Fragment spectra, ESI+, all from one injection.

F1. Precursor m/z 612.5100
m_z=89.0598 rel=1000
m_z=133.0859 rel=473
m_z=425.3423 rel=387
m_z=71.0859 rel=266 ann=C5H11+
m_z=57.0704 rel=228 ann=C4H9+
m_z=177.1121 rel=189
m_z=85.1013 rel=173 ann=C6H13+
m_z=73.0650 rel=78 ann=C4H9O+
m_z=87.0441 rel=76 ann=C4H7O2+
m_z=83.0856 rel=70 ann=C6H11+
m_z=81.0701 rel=66 ann=C6H9+
m_z=95.0855 rel=64 ann=C7H11+
m_z=97.1012 rel=61 ann=C7H13+
m_z=69.0702 rel=55 ann=C5H9+
m_z=59.0496 rel=51 ann=C3H7O+
m_z=117.0912 rel=50 ann=C6H13O2+
m_z=447.3487 rel=47
m_z=449.3394 rel=44
m_z=134.0892 rel=44
m_z=279.2314 rel=44 ann=C18H31O2+
m_z=111.1167 rel=42 ann=C8H15+
-> Likely formula C32H66O9 ([M+NH4]+, ion C32H70NO9+). Estimated probability 0.85. Observed at 5.5 min.
Possible structures for C32H66O9 [M+NH4]+ (probability): CCCCCCCCCCCCCCCCOCCOCCOCCOCCOCCOCCOCCOCCO: 0.47; not listed: 0.53

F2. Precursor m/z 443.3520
m_z=425.3416 rel=1000 ann=C29H45O2+ (H2O lost)
m_z=426.3454 rel=354
m_z=340.2754 rel=222 ann=C24H36O+•
m_z=383.3311 rel=221 ann=C27H43O+ (C2H4O2 lost)
m_z=339.2685 rel=164 ann=C24H35O+
m_z=95.0856 rel=116 ann=C7H11+
m_z=443.3455 rel=111
m_z=384.3343 rel=94
m_z=57.0703 rel=71 ann=C4H9+
m_z=69.0702 rel=67 ann=C5H9+
m_z=83.0856 rel=66 ann=C6H11+
m_z=121.1011 rel=61 ann=C9H13+
m_z=109.1013 rel=60 ann=C8H13+
m_z=201.1270 rel=60 ann=C14H17O+
m_z=81.0700 rel=58 ann=C6H9+
m_z=407.3336 rel=54 ann=C29H43O+ (2 H2O lost)
m_z=161.0959 rel=53 ann=C11H13O+
m_z=153.0912 rel=52 ann=C9H13O2+
m_z=137.1324 rel=51 ann=C10H17+
m_z=135.1168 rel=49 ann=C10H15+
m_z=107.0856 rel=45 ann=C8H11+
m_z=341.2811 rel=42
m_z=175.1118 rel=41 ann=C12H15O+
m_z=93.0701 rel=40 ann=C7H9+
m_z=111.1171 rel=40 ann=C8H15+
-> Best ion formula, uncertain: C29H47O3+. Another ion of the same compound would help confirm this. Estimated probability 0.61. Observed at 5.5 min.

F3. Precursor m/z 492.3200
m_z=363.1722 rel=1000 ann=C20H28O4P+
m_z=307.1089 rel=565 ann=C16H20O4P+
m_z=251.0468 rel=428 ann=C12H12O4P+
m_z=419.2352 rel=370 ann=C24H36O4P+ (C4H11N lost)
m_z=364.1758 rel=191
m_z=57.0704 rel=180 ann=C4H9+
m_z=475.2962 rel=124 ann=C28H44O4P+ (NH3 lost)
m_z=308.1133 rel=107
m_z=420.2375 rel=92
m_z=59.0497 rel=89 ann=C3H7O+
m_z=476.3013 rel=71
m_z=89.0599 rel=61
m_z=252.0505 rel=50
m_z=71.0860 rel=45 ann=C5H11+
m_z=169.1232 rel=41
-> [M+NH4]+ of C28H43O4P; best candidate, uncertain: bis(2,4-ditert-butylphenyl) hydrogen phosphate, CC(C)(C)c1ccc(OP(=O)(O)Oc2ccc(C(C)(C)C)cc2C(C)(C)C)c(C(C)(C)C)c1. Likely class: Organic phosphoric acids and derivatives. Estimated probability 0.63. Observed at 5.5 min.
Possible structures for C28H43O4P [M+NH4]+ (probability): bis(2,4-ditert-butylphenyl) hydrogen phosphate, CC(C)(C)c1ccc(OP(=O)(O)Oc2ccc(C(C)(C)C)cc2C(C)(C)C)c(C(C)(C)C)c1: 0.63; bis(2,6-ditert-butylphenyl) hydrogen phosphate, CC(C)(C)c1cccc(C(C)(C)C)c1OP(=O)(O)Oc1c(C(C)(C)C)cccc1C(C)(C)C: 0.04; bis(3,5-ditert-butylphenyl) hydrogen phosphate, CC(C)(C)c1cc(OP(=O)(O)Oc2cc(C(C)(C)C)cc(C(C)(C)C)c2)cc(C(C)(C)C)c1: 0.03; not listed: 0.30

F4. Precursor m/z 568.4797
m_z=89.0598 rel=1000
m_z=133.0860 rel=545
m_z=71.0859 rel=291 ann=C5H11+
m_z=57.0704 rel=273 ann=C4H9+
m_z=85.1013 rel=200 ann=C6H13+
m_z=177.1124 rel=181
m_z=97.1012 rel=77 ann=C7H13+
m_z=59.0497 rel=76 ann=C3H7O+
m_z=57.0340 rel=74 ann=C3H5O+
m_z=117.0909 rel=70 ann=C6H13O2+
m_z=327.2007 rel=69 ann=C14H31O8+
m_z=73.0652 rel=68 ann=C4H9O+
m_z=87.0444 rel=66 ann=C4H7O2+
m_z=69.0703 rel=65 ann=C5H9+
m_z=83.0858 rel=58 ann=C6H11+
m_z=551.4462 rel=56
m_z=313.3104 rel=52
m_z=447.3472 rel=50
m_z=157.1224 rel=44 ann=C9H17O2+
-> [M+NH4]+ of C30H62O8; a weak lead is CCCCCCCCCCCCCCCCOCCOCCOCCOCCOCCOCCOCCO or something close to it. Estimated probability 0.64. Observed at 5.5 min.
Possible structures for C30H62O8 [M+NH4]+ (probability): CCCCCCCCCCCCCCCCOCCOCCOCCOCCOCCOCCOCCO: 0.64; not listed: 0.36

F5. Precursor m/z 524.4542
m_z=89.0598 rel=1000
m_z=133.0860 rel=509
m_z=71.0859 rel=290 ann=C5H11+
m_z=57.0704 rel=243 ann=C4H9+
m_z=85.1014 rel=198 ann=C6H13+
m_z=177.1124 rel=159
m_z=283.1746 rel=114 ann=C12H27O7+
m_z=57.0340 rel=98 ann=C3H5O+
m_z=507.4247 rel=91 ann=C28H59O7+ (NH3 lost)
m_z=59.0497 rel=78 ann=C3H7O+
m_z=69.0703 rel=64 ann=C5H9+
m_z=101.0711 rel=61
m_z=117.0911 rel=55 ann=C6H13O2+
m_z=73.0652 rel=55 ann=C4H9O+
m_z=97.1014 rel=54 ann=C7H13+
m_z=83.0858 rel=53 ann=C6H11+
m_z=87.0442 rel=46 ann=C4H7O2+
m_z=313.3087 rel=45
m_z=134.0891 rel=40
-> [M+NH4]+ of C28H58O7; a weak lead is CCCCCCCCCCCCCCCCOCCOCCOCCOCCOCCOCCO or something close to it. Likely class: Organooxygen compounds. Estimated probability 0.64. Observed at 5.5 min.
Possible structures for C28H58O7 [M+NH4]+ (probability): CCCCCCCCCCCCCCCCOCCOCCOCCOCCOCCOCCO: 0.64; not listed: 0.36

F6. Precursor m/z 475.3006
m_z=363.1722 rel=1000 ann=C20H28O4P+
m_z=251.0467 rel=797 ann=C12H12O4P+
m_z=307.1088 rel=717 ann=C16H20O4P+
m_z=57.0704 rel=232 ann=C4H9+
m_z=364.1763 rel=203
m_z=419.2344 rel=177 ann=C24H36O4P+ (C4H8 lost)
m_z=308.1122 rel=152
m_z=252.0506 rel=97
m_z=109.1010 rel=51 ann=C8H13+
-> Likely formula C28H43O4P ([M+H]+, ion C28H44O4P+). Likely class: Organic phosphoric acids and derivatives. Estimated probability 0.89. Observed at 5.5 min.
Possible structures for C28H43O4P [M+H]+ (probability): bis(2,4-ditert-butylphenyl) hydrogen phosphate, CC(C)(C)c1ccc(OP(=O)(O)Oc2ccc(C(C)(C)C)cc2C(C)(C)C)c(C(C)(C)C)c1: 0.30; bis(2,6-ditert-butylphenyl) hydrogen phosphate, CC(C)(C)c1cccc(C(C)(C)C)c1OP(=O)(O)Oc1c(C(C)(C)C)cccc1C(C)(C)C: 0.07; CC(C)(C)CC(C)(C)c1ccc(OP(=O)(O)Oc2ccc(C(C)(C)CC(C)(C)C)cc2)cc1: 0.04; bis(3,5-ditert-butylphenyl) hydrogen phosphate, CC(C)(C)c1cc(OP(=O)(O)Oc2cc(C(C)(C)C)cc(C(C)(C)C)c2)cc(C(C)(C)C)c1: 0.03; not listed: 0.56

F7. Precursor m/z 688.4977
m_z=227.1280 rel=1000 ann=C12H19O4+
m_z=125.0961 rel=568 ann=C8H13O+
m_z=189.1120 rel=483 ann=C9H17O4+
m_z=97.1012 rel=470 ann=C7H13+
m_z=397.2224 rel=401
m_z=415.2325 rel=284 ann=C21H35O8+
m_z=483.3683 rel=253 ann=C28H51O6+
m_z=59.0496 rel=245 ann=C3H7O+
m_z=83.0856 rel=161 ann=C6H11+
m_z=171.1018 rel=142 ann=C9H15O3+
m_z=107.0855 rel=132 ann=C8H11+
m_z=71.0858 rel=128 ann=C5H11+
m_z=57.0704 rel=122 ann=C4H9+
m_z=81.0699 rel=121 ann=C6H9+
m_z=228.1309 rel=115
m_z=55.0547 rel=104 ann=C4H7+
m_z=67.0546 rel=99 ann=C5H7+
m_z=484.3704 rel=98
m_z=398.2260 rel=96
m_z=135.0805 rel=82 ann=C9H11O+
m_z=153.0910 rel=81 ann=C9H13O2+
m_z=57.0340 rel=75 ann=C3H5O+
m_z=109.1012 rel=71 ann=C8H13+
m_z=245.1382 rel=71 ann=C12H21O5+
m_z=85.1012 rel=69 ann=C6H13+
m_z=653.4606 rel=66 ann=C37H65O9+ (H2O + NH3 lost)
m_z=117.0911 rel=66 ann=C6H13O2+
m_z=95.0856 rel=65 ann=C7H11+
-> Best ion formula, uncertain: C37H70NO10+. Observed at 5.5 min.

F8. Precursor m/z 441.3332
m_z=423.3253 rel=1000 ann=C29H43O2+ (H2O lost)
m_z=87.0441 rel=435 ann=C4H7O2+
m_z=95.0856 rel=384 ann=C7H11+
m_z=424.3287 rel=278
m_z=109.1010 rel=270 ann=C8H13+
m_z=381.3147 rel=220 ann=C27H41O+ (C2H4O2 lost)
m_z=405.3145 rel=209 ann=C29H41O+ (2 H2O lost)
m_z=81.0700 rel=208 ann=C6H9+
m_z=57.0703 rel=177 ann=C4H9+
m_z=83.0855 rel=145 ann=C6H11+
m_z=93.0698 rel=145 ann=C7H9+
m_z=69.0702 rel=133 ann=C5H9+
m_z=59.0496 rel=131 ann=C3H7O+
m_z=107.0853 rel=123 ann=C8H11+
m_z=123.1167 rel=117 ann=C9H15+
m_z=85.1013 rel=75 ann=C6H13+
m_z=133.1013 rel=74 ann=C10H13+
m_z=71.0857 rel=69 ann=C5H11+
m_z=159.1171 rel=65 ann=C12H15+
m_z=389.3207 rel=64
m_z=121.1011 rel=63 ann=C9H13+
m_z=137.1328 rel=62 ann=C10H17+
m_z=67.0546 rel=61 ann=C5H7+
m_z=111.0805 rel=55 ann=C7H11O+
m_z=135.1165 rel=55 ann=C10H15+
m_z=97.1013 rel=54 ann=C7H13+
m_z=111.1168 rel=54 ann=C8H15+
m_z=149.1332 rel=53 ann=C11H17+
-> Best ion formula, uncertain: C29H45O3+. This scan alone may not settle the call. Estimated probability 0.71. Observed at 5.5 min.

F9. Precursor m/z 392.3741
m_z=89.0598 rel=1000
m_z=151.0966 rel=710 ann=C6H15O4+
m_z=149.0235 rel=591
m_z=57.0704 rel=481 ann=C4H9+
m_z=71.0859 rel=369 ann=C5H11+
m_z=133.0859 rel=287
m_z=85.1013 rel=263 ann=C6H13+
m_z=73.0288 rel=195 ann=C3H5O2+
m_z=375.3471 rel=127 ann=C22H47O4+ (NH3 lost)
m_z=83.0857 rel=87 ann=C6H11+
m_z=81.0702 rel=45 ann=C6H9+
m_z=69.0704 rel=42 ann=C5H9+
m_z=109.1015 rel=41 ann=C8H13+
m_z=172.1156 rel=40
-> [M+NH4]+ of C22H46O4; a weak lead is 2-[2-(2-hexadecoxyethoxy)ethoxy]ethanol, CCCCCCCCCCCCCCCCOCCOCCOCCO or something close to it. Estimated probability 0.51. Observed at 5.5 min.
Possible structures for C22H46O4 [M+NH4]+ (probability): 2-[2-(2-hexadecoxyethoxy)ethoxy]ethanol, CCCCCCCCCCCCCCCCOCCOCCOCCO: 0.51; 2-[2-[2-(2-hexyldecoxy)ethoxy]ethoxy]ethanol, CCCCCCCCC(CCCCCC)COCCOCCOCCO: 0.04; CC(C)CCCCCCCCCCCCCOCCOCCOCCO (in silico): 0.03; not listed: 0.42

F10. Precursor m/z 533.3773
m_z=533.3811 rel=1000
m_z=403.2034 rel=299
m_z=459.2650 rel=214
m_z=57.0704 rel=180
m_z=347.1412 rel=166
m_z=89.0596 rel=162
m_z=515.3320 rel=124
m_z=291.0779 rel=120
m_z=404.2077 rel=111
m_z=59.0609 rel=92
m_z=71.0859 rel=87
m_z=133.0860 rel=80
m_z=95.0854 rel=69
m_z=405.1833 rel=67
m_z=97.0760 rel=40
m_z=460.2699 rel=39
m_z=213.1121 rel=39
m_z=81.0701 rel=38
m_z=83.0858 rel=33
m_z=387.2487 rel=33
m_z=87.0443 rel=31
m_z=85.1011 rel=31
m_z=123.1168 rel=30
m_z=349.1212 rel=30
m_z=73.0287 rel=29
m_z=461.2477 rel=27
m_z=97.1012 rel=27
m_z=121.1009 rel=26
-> Best ion formula, uncertain: C30H54NaO6+. This scan alone may not settle the call. Observed at 5.6 min.

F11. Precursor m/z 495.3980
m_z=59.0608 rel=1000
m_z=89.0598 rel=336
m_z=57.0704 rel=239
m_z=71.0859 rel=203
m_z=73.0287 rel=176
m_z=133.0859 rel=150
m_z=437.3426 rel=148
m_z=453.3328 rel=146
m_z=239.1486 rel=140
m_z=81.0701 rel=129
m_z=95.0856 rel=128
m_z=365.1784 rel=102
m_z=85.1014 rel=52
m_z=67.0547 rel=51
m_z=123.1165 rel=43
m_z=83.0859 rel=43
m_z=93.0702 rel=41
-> Small ions: 95.0856 C7H11+, 89.0598 C4H9O2+, 85.1014 C6H13+, 81.0701 C6H9+, 73.0287 C3H5O2+, 71.0859 C5H11+, 67.0547 C5H7+, 59.0608 C2H7N2+, 57.0704 C4H9+. Often a marker: 89.0598 (polyethylene glycol unit); isomers are possible. Observed at 5.6 min.

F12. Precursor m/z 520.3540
m_z=363.1721 rel=1000 ann=C20H28O4P+
m_z=307.1082 rel=587 ann=C16H20O4P+
m_z=419.2350 rel=543 ann=C24H36O4P+
m_z=59.0496 rel=542 ann=C3H7O+
m_z=251.0471 rel=515 ann=C12H12O4P+
m_z=57.0704 rel=337 ann=C4H9+
m_z=364.1734 rel=262
m_z=89.0597 rel=255
m_z=209.1150 rel=229
m_z=475.2968 rel=216 ann=C28H44O4P+ (C2H7N lost)
m_z=492.4048 rel=206
m_z=479.3489 rel=170
m_z=171.1379 rel=164
m_z=71.0859 rel=162 ann=C5H11+
m_z=87.0442 rel=156
m_z=111.0805 rel=142 ann=C7H11O+
m_z=420.2389 rel=133
m_z=117.0913 rel=126
m_z=133.0860 rel=116
m_z=476.2991 rel=79
m_z=81.0702 rel=65 ann=C6H9+
m_z=85.1015 rel=65 ann=C6H13+
m_z=69.0704 rel=58 ann=C5H9+
m_z=109.1015 rel=56 ann=C8H13+
m_z=83.0859 rel=51 ann=C6H11+
m_z=265.1407 rel=49
m_z=308.1125 rel=48
m_z=95.0855 rel=44 ann=C7H11+
-> Best ion formula, uncertain: C30H51NO4P+. This scan alone may not settle the call. Estimated probability 0.73. Observed at 5.6 min.
Possible structures for C30H47O4P [M+NH4]+ (probability): bis(2,4-ditert-butylphenyl) ethyl phosphate, CCOP(=O)(Oc1ccc(C(C)(C)C)cc1C(C)(C)C)Oc1ccc(C(C)(C)C)cc1C(C)(C)C: 0.28; not listed: 0.72

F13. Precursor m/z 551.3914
m_z=551.3914 rel=1000 ann=C30H56NaO7+ (precursor)
m_z=211.0949 rel=102 ann=C9H16NaO4+
m_z=71.0859 rel=67 ann=C5H11+
m_z=89.0598 rel=62
m_z=95.0855 rel=61 ann=C7H11+
m_z=57.0704 rel=55 ann=C4H9+
m_z=133.0858 rel=41
m_z=81.0700 rel=22 ann=C6H9+
m_z=107.0851 rel=21 ann=C8H11+
m_z=85.1012 rel=20 ann=C6H13+
m_z=67.0547 rel=19 ann=C5H7+
m_z=87.0443 rel=17 ann=C4H7O2+
m_z=69.0701 rel=17 ann=C5H9+
m_z=212.0987 rel=16
m_z=109.1007 rel=15 ann=C8H13+
m_z=97.1015 rel=15 ann=C7H13+
m_z=267.1214 rel=14
m_z=59.0496 rel=14 ann=C3H7O+
m_z=135.1169 rel=14 ann=C10H15+
m_z=341.3070 rel=13 ann=C21H41O3+
m_z=93.0701 rel=12 ann=C7H9+
m_z=121.1017 rel=11 ann=C9H13+
m_z=209.1183 rel=11 ann=C12H17O3+
m_z=103.0754 rel=11 ann=C5H11O2+
m_z=125.0964 rel=11 ann=C8H13O+
m_z=83.0857 rel=10 ann=C6H11+
m_z=111.1168 rel=10 ann=C8H15+
m_z=131.9556 rel=10
-> Best ion formula, uncertain: C30H56NaO7+. Observed at 5.6 min.

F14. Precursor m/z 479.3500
m_z=311.2941 rel=1000 ann=C20H39O2+
m_z=312.2965 rel=226
m_z=57.0704 rel=174 ann=C4H9+
m_z=129.0909 rel=171 ann=C7H13O2+
m_z=89.0599 rel=120
m_z=71.0859 rel=117 ann=C5H11+
m_z=95.0858 rel=107 ann=C7H11+
m_z=133.0859 rel=101
m_z=81.0700 rel=61 ann=C6H9+
m_z=83.0857 rel=60 ann=C6H11+
m_z=311.3305 rel=52 ann=C21H43O+
m_z=85.1014 rel=48 ann=C6H13+
m_z=415.3587 rel=44 ann=C28H47O2+ (C2HNaO lost)
m_z=239.1492 rel=43
m_z=97.1011 rel=41 ann=C7H13+
-> Likely formula C30H48O3 ([M+Na]+, ion C30H48NaO3+). This scan alone may not settle the call. Estimated probability 0.87. Observed at 5.6 min.
Possible structures for C30H48O3 [M+Na]+ (probability): Testosterone undecanoate, CCCCCCCCCCC(=O)OC1CCC2C3CCC4=CC(=O)CCC4(C)C3CCC12C: 0.34; Nandrolone laurate, CCCCCCCCCCCC(=O)OC1CCC2C3CCC4=CC(=O)CCC4C3CCC12C: 0.18; CC(=CCC(=O)C1=C(C)C(=O)C(C)=C(C)C1=O)CCCC(C)CCCC(C)CCCC(C)C: 0.06; CC(C)CCCC(C)C1CCC2C3CCC4CC5(CCC4(C)C3CCC12C)CC(=O)OC5=O: 0.03; not listed: 0.39

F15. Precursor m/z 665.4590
m_z=87.0442 rel=1000 ann=C4H7O2+
m_z=59.0496 rel=738 ann=C3H7O+
m_z=185.1529 rel=230 ann=C11H21O2+
m_z=89.0598 rel=182
m_z=117.0909 rel=172 ann=C6H13O2+
m_z=57.0704 rel=157 ann=C4H9+
m_z=665.4678 rel=144 ann=C36H66NaO9+ (precursor)
m_z=133.0857 rel=114
m_z=57.0340 rel=111 ann=C3H5O+
m_z=71.0858 rel=104 ann=C5H11+
m_z=115.0754 rel=96 ann=C6H11O2+
m_z=95.0856 rel=60 ann=C7H11+
m_z=85.1011 rel=57 ann=C6H13+
m_z=311.2919 rel=46
-> Best ion formula, uncertain: C36H66NaO9+. Observed at 5.6 min.

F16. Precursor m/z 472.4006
m_z=95.0492 rel=1000 ann=C6H7O+
m_z=111.0804 rel=274 ann=C7H11O+
m_z=153.0910 rel=268 ann=C9H13O2+
m_z=135.0804 rel=204 ann=C9H11O+
m_z=113.0599 rel=62 ann=C6H9O2+
m_z=93.0698 rel=61 ann=C7H9+
m_z=95.0855 rel=60 ann=C7H11+
m_z=121.1012 rel=55 ann=C9H13+
m_z=57.0705 rel=51 ann=C4H9+
m_z=96.0524 rel=48
m_z=109.0647 rel=44 ann=C7H9O+
-> Best ion formula, uncertain: C27H54NO5+. This scan alone may not settle the call. Estimated probability 0.65. Observed at 5.6 min.

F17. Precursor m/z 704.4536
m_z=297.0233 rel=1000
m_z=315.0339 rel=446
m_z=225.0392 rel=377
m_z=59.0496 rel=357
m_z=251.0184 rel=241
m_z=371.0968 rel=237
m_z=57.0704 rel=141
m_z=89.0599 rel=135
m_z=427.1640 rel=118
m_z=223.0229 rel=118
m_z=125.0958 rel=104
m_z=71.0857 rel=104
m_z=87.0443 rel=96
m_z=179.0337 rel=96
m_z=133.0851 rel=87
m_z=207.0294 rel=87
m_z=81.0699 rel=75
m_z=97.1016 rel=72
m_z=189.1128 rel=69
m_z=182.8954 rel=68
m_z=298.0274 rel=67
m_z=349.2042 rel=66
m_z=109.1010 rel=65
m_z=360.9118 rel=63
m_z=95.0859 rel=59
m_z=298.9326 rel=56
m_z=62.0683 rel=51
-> Small ions: 109.1010 C8H13+, 97.1016 C7H13+, 95.0859 C7H11+, 89.0599 C4H9O2+, 87.0443 C4H7O2+, 81.0699 C6H9+, 71.0857 C5H11+, 59.0496 C3H7O+, 57.0704 C4H9+. Observed at 5.6 min.

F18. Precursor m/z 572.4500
m_z=89.0598 rel=1000
m_z=101.0713 rel=438
m_z=133.0856 rel=404
m_z=57.0703 rel=351 ann=C4H9+
m_z=71.0858 rel=349 ann=C5H11+
m_z=85.1013 rel=281 ann=C6H13+
m_z=95.0855 rel=248 ann=C7H11+
m_z=81.0700 rel=232 ann=C6H9+
m_z=87.0442 rel=100 ann=C4H7O2+
m_z=59.0609 rel=100
m_z=73.0288 rel=99 ann=C3H5O2+
m_z=137.0960 rel=99 ann=C9H13O+
m_z=177.1118 rel=94
m_z=73.0650 rel=86 ann=C4H9O+
m_z=207.1017 rel=82 ann=C12H15O3+
m_z=317.1724 rel=79
m_z=109.0645 rel=78 ann=C7H9O+
m_z=109.1014 rel=74 ann=C8H13+
m_z=153.0905 rel=72 ann=C9H13O2+
m_z=95.0493 rel=72 ann=C6H7O+
m_z=99.0440 rel=67 ann=C5H7O2+
m_z=447.3466 rel=66
m_z=147.1179 rel=60 ann=C11H15+
m_z=69.0703 rel=58 ann=C5H9+
m_z=124.0810 rel=58
m_z=133.1016 rel=57 ann=C10H13+
m_z=123.1166 rel=54 ann=C9H15+
m_z=416.4774 rel=52
-> Best ion formula, uncertain: C32H62NO7+. This scan alone may not settle the call. Estimated probability 0.72. Observed at 5.7 min.

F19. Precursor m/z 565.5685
m_z=282.2781 rel=1000 ann=C18H36NO+
m_z=310.3091 rel=943 ann=C20H40NO+
m_z=309.3267 rel=318 ann=C20H41N2+
m_z=281.2950 rel=316 ann=C18H37N2+
m_z=327.3369 rel=235 ann=C20H43N2O+
m_z=311.3136 rel=231
m_z=299.3050 rel=228 ann=C18H39N2O+
m_z=283.2830 rel=191
m_z=89.0598 rel=175
m_z=197.1536 rel=158 ann=C12H21O2+
m_z=71.0858 rel=136 ann=C5H11+
m_z=57.0704 rel=121 ann=C4H9+
m_z=565.5693 rel=103 ann=C36H73N2O2+ (precursor)
m_z=113.0597 rel=61 ann=C6H9O2+
m_z=85.1012 rel=44 ann=C6H13+
m_z=379.3560 rel=43 ann=C25H47O2+
-> [M+H]+ of C36H72N2O2; probably N-[2-(hexadecanoylamino)ethyl]octadecanamide, CCCCCCCCCCCCCCCCCC(=O)NCCNC(=O)CCCCCCCCCCCCCCC or a near isomer. Estimated probability 0.71. Observed at 5.7 min.
Possible structures for C36H72N2O2 [M+H]+ (probability): N-[2-(hexadecanoylamino)ethyl]octadecanamide, CCCCCCCCCCCCCCCCCC(=O)NCCNC(=O)CCCCCCCCCCCCCCC: 0.71; not listed: 0.29

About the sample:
Organism or sample type: Homo sapiens
Acquired on: Q Exactive
Material: oral cavity swab
Method: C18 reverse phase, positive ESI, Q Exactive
Extract: ethanol-water (9:1)
Time: day 5
